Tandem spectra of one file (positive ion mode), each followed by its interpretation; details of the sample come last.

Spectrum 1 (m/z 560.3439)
[303.3245,13]
[217.8657,18]
[217.8593,57]
[174.1125,100] (C8H16NO3+)
[156.1021,24] (C8H14NO2+)
[132.1021,13] (C6H14NO2+)
[116.0708,26] (C5H10NO2+)
[98.0968,19] (C6H12N+)
[88.0762,40] (C4H10NO+)
[87.0445,13] (C4H7O2+)
ID: C28H50NO10+; most likely C28H49NO10 as [M+H]+. No structure assigned. Class: Organooxygen compounds. Observed at 3.8 min.

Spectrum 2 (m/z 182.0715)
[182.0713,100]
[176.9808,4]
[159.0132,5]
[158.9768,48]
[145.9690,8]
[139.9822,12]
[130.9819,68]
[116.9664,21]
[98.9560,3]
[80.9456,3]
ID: Reads as inorganic or metal-containing ion. Observed at 3.6 min.

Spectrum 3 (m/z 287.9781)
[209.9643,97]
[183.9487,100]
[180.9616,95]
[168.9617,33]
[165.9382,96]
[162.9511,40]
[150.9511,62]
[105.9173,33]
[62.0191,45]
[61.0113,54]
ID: Reads as inorganic or metal-containing ion. Observed at 0.8 min.

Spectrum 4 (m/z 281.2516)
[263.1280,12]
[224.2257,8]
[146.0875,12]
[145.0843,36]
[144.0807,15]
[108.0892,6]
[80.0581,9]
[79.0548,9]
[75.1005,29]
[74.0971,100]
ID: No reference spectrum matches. No formula scored well. Low-mass fragments fit 79.0548 C6H7+. Observed at 4.4 min.

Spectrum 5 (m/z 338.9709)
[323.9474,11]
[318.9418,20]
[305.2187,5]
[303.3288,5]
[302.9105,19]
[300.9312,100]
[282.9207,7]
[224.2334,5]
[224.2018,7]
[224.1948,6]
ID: Reads as inorganic or metal-containing ion. Observed at 2.7 min.

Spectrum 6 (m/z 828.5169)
[811.8035,6]
[610.1625,7]
[421.5117,6]
[224.2300,16]
[214.9960,7]
[177.1123,7] (C8H17O4+)
[133.0860,44] (C6H13O3+)
[126.0294,6]
[89.0602,100] (C4H9O2+)
[87.0445,19] (C4H7O2+)
ID: C36H78NO19+; most likely C36H74O19 as [M+NH4]+. No structure assigned. A better scan would help confirm this. Observed at 4.6 min.
Ranked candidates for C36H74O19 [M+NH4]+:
  0.34 OCCOCCOCCOCCOCCOCCOCCOCCOCCOCCOCCOCCOCCOCCOCCOCCOCCOCCO
  0.66 not listed

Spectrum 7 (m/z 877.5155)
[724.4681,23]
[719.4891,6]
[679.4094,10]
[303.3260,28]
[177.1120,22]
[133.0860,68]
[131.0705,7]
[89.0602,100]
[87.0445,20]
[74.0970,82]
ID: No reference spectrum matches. No formula scored well. Low-mass fragments fit 133.0860 C6H13O3+, 131.0705 C6H11O3+, 89.0602 C4H9O2+, 87.0445 C4H7O2+. Often a marker: 133.0860 (polyethylene glycol unit), 89.0602 (polyethylene glycol unit); isomers are possible. Observed at 4.5 min.

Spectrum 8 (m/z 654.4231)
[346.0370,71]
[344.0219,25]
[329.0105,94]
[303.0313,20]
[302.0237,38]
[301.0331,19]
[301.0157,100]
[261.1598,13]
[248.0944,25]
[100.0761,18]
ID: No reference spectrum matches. No formula scored well. Low-mass fragments fit 100.0761 C5H10NO+. Observed at 6.4 min.

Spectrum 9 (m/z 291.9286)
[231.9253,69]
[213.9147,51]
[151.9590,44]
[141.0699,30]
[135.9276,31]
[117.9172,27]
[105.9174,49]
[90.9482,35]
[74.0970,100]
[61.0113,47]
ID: Reads as inorganic or metal-containing ion. Observed at 0.7 min.

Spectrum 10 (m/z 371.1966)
[371.1957,41] (C21H27N2O4+ precursor)
[285.0095,16]
[226.1439,10] (C12H20NO3+)
[224.2146,12]
[160.0757,40] (C10H10NO+)
[133.0860,25]
[91.0579,30]
[89.0602,100]
[74.0969,7] (C4H12N+)
[73.0474,16]
ID: C21H27N2O4+; most likely C21H26N2O4 as [M+H]+. No structure assigned. A better scan would help confirm this. Observed at 3.0 min.

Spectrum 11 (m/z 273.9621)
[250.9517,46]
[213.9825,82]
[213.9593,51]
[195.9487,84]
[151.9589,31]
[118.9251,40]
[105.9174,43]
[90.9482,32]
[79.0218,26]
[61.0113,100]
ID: Reads as inorganic or metal-containing ion. Observed at 0.8 min.

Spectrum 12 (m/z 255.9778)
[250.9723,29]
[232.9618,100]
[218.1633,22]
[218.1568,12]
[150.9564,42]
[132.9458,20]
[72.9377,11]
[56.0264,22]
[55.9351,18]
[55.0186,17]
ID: Reads as inorganic or metal-containing ion. Observed at 3.4 min.

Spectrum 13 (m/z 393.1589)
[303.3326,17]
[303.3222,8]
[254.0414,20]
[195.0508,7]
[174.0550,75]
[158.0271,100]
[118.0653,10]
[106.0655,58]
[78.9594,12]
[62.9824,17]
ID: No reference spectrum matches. Candidate ion formulas, none certain: C18H25N4O4S+, score 0.18. Low-mass fragments fit 118.0653 C8H8N+, 106.0655 C7H8N+. Observed at 2.4 min.

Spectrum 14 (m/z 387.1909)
[387.1915,29] (C21H27N2O5+ precursor)
[369.1809,71] (C21H25N2O4+ (H2O lost))
[309.1596,25] (C19H21N2O2+ (C2H6O3 lost))
[225.1385,19] (C15H17N2+)
[221.1323,12] (C17H17+)
[217.9837,15]
[217.9772,35]
[193.1010,12] (C15H13+)
[144.0808,100] (C10H10N+)
[56.9655,13]
ID: Tentative composition C21H27N2O5+. Observed at 3.9 min.

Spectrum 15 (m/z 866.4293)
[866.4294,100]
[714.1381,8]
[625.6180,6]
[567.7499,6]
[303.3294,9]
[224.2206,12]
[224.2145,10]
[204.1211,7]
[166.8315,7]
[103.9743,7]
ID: Tentative composition C42H69KNO15+. Another ion of the same compound would help confirm this. Observed at 6.7 min.

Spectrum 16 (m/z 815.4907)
[174.1125,100] (C8H16NO3+)
[156.1021,9] (C8H14NO2+)
[145.0860,12] (C7H13O3+)
[127.0755,8] (C7H11O2+)
[116.0709,9] (C5H10NO2+)
[114.0916,11] (C6H12NO+)
[101.0601,44] (C5H9O2+)
[98.0968,9] (C6H12N+)
[88.0762,16] (C4H10NO+)
[83.0497,27] (C5H7O+)
ID: Tentatively COC1C(O)CC(=O)OC(C)CC=CC=CC(OC2CCC(N)C(C)O2)C(C)CC(CC=O)C1OC1OC(C)C(OC2CC(C)(O)C(O)C(C)O2)C(N(C)C)C1O (C41H70N2O14, [M+H]+). Class: Organooxygen compounds. Observed at 3.8 min.
Ranked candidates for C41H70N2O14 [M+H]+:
  0.59 COC1C(O)CC(=O)OC(C)CC=CC=CC(OC2CCC(N)C(C)O2)C(C)CC(CC=O)C1OC1OC(C)C(OC2CC(C)(O)C(O)C(C)O2)C(N(C)C)C1O
  0.41 not listed

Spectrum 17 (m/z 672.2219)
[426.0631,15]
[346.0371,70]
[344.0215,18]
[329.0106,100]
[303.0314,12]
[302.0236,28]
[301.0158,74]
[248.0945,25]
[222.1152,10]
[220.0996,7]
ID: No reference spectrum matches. No formula scored well. Observed at 5.7 min.

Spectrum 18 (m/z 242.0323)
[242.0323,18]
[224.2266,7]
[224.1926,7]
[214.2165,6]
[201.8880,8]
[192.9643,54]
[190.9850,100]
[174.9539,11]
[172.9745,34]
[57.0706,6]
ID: Reads as inorganic or metal-containing ion. Observed at 1.0 min.

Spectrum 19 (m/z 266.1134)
[266.1134,100] (C12H16N3O4+ precursor)
[226.0823,19] (C9H12N3O4+ (C3H4 lost))
[186.0510,32] (C6H8N3O4+ (C6H8 lost))
[143.0451,12] (C5H7N2O3+)
[124.0757,12] (C7H10NO+)
[111.0192,70] (C4H3N2O2+)
[100.0397,49] (C4H6NO2+)
[84.0449,43] (C4H6NO+)
[81.0704,86] (C6H9+)
[79.0548,24] (C6H7+)
ID: C12H16N3O4+; most likely C12H15N3O4 as [M+H]+. No structure assigned. Observed at 6.4 min.

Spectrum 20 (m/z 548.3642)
[303.3345,6]
[303.3243,6]
[217.2495,10]
[217.2432,32]
[177.1121,12] (C8H17O4+)
[133.0860,59] (C6H13O3+)
[89.0602,100] (C4H9O2+)
[87.0446,8] (C4H7O2+)
ID: C24H54NO12+; most likely C24H50O12 as [M+NH4]+. No structure assigned. Class: Organooxygen compounds. A better scan would help confirm this. Observed at 3.5 min.
Ranked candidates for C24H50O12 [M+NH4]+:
  0.11 OCCOCCOCCOCCOCCOCCCCOCCOCCOCCOCCOCCO (in silico)
  0.89 not listed

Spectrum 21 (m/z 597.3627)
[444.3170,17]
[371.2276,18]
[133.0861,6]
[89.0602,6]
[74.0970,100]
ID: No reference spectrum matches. No formula scored well. Low-mass fragments fit 133.0861 C6H13O3+, 89.0602 C4H9O2+. Observed at 3.0 min.

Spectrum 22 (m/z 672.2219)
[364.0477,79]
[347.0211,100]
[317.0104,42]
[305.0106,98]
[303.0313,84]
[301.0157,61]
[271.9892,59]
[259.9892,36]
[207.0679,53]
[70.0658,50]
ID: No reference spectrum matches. No formula scored well. Observed at 6.3 min.

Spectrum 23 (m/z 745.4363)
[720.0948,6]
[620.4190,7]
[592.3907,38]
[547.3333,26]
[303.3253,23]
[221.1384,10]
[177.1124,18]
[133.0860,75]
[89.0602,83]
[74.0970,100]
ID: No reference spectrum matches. No formula scored well. Low-mass fragments fit 133.0860 C6H13O3+, 89.0602 C4H9O2+. Often a marker: 133.0860 (polyethylene glycol unit), 89.0602 (polyethylene glycol unit); isomers are possible. Observed at 4.0 min.

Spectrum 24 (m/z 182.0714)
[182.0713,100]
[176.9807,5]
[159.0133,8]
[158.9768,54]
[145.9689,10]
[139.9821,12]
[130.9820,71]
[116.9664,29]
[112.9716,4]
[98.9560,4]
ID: Reads as inorganic or metal-containing ion. Observed at 4.3 min.

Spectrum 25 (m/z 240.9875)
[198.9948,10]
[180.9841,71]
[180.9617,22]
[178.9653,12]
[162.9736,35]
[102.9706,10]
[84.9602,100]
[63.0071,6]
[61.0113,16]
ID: Reads as inorganic or metal-containing ion. A better scan would help confirm this. Observed at 0.8 min.

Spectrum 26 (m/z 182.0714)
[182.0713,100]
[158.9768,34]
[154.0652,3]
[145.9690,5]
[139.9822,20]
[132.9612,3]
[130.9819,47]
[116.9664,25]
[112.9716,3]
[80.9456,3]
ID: Reads as inorganic or metal-containing ion. Observed at 2.6 min.

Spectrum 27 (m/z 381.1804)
[335.1752,31] (C21H23N2O2+ (CH2O2 lost))
[228.1019,25] (C14H14NO2+)
[196.0757,19] (C13H10NO+)
[168.0808,53] (C12H10N+)
[122.0966,100] (C8H12N+)
[93.0703,19] (C7H9+)
ID: C22H25N2O4+; most likely C22H24N2O4 as [M+H]+. No structure assigned. Observed at 4.6 min.

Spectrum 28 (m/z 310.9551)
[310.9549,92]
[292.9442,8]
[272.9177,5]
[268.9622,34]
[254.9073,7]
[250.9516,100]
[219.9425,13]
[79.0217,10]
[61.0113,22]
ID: Reads as inorganic or metal-containing ion. Observed at 0.8 min.

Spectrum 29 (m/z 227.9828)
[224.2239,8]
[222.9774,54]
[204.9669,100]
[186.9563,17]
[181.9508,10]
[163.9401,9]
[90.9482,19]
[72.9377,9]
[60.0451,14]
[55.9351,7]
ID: Reads as inorganic or metal-containing ion. Observed at 5.8 min.

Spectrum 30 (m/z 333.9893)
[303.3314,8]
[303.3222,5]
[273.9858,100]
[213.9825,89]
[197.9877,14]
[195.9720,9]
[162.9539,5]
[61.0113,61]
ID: Reads as inorganic or metal-containing ion. Observed at 0.7 min.

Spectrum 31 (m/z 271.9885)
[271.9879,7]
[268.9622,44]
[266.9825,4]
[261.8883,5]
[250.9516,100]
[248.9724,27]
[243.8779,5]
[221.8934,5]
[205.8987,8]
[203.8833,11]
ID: Reads as inorganic or metal-containing ion. Observed at 1.7 min.

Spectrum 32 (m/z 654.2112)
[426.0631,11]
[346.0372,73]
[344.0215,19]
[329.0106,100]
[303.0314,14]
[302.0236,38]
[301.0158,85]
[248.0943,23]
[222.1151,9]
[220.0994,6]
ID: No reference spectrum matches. Candidate ion formulas, none certain: C32H36N3O10S+, score 0.08. Observed at 5.7 min.

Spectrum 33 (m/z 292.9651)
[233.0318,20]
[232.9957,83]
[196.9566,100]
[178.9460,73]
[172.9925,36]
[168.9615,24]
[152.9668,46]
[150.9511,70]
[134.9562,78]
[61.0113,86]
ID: Reads as inorganic or metal-containing ion. Observed at 0.8 min.

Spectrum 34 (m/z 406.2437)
[303.3277,5]
[224.2258,6]
[192.1232,17] (C8H18NO4+)
[175.9626,4]
[174.1124,10] (C8H16NO3+)
[109.0651,100] (C7H9O+)
[83.0497,23] (C5H7O+)
[74.0970,7] (C4H12N+)
[71.0498,11] (C4H7O+)
ID: Tentative composition C19H36NO8+. Observed at 3.4 min.

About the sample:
Instrument: Q Exactive HF
Preparation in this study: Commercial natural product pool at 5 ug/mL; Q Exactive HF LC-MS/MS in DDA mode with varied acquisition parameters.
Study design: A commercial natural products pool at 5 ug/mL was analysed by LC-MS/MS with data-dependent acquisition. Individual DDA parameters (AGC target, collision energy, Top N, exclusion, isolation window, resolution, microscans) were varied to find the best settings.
Run details: dose: 5 ug/mL; method: DDA, MS2 resolution 60K; material: commercial natural products pool
Data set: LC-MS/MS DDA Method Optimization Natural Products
Keywords: Natural compounds, Parameters, DDA
